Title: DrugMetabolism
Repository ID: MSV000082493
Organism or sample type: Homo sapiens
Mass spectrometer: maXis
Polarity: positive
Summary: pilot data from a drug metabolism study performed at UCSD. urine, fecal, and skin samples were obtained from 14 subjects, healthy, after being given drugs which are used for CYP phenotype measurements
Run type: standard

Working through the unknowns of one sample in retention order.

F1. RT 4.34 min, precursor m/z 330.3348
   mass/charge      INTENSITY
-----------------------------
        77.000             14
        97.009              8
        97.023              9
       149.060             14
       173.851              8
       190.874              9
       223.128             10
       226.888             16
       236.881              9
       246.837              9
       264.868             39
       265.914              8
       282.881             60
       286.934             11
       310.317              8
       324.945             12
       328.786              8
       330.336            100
Ion formula probably C20H44NO2+. This scan alone may not settle the call. Some main peaks are unassigned, so the spectrum may be mixed.

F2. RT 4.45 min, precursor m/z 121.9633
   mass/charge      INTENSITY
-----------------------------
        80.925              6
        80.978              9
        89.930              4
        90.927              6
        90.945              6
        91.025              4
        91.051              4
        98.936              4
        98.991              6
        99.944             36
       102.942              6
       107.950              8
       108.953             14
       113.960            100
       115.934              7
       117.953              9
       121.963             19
Reads as inorganic or metal-containing ion.

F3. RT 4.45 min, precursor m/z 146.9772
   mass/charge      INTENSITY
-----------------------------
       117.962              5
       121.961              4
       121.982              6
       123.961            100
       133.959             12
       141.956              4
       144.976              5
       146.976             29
Reads as inorganic or metal-containing ion. This scan alone may not settle the call.
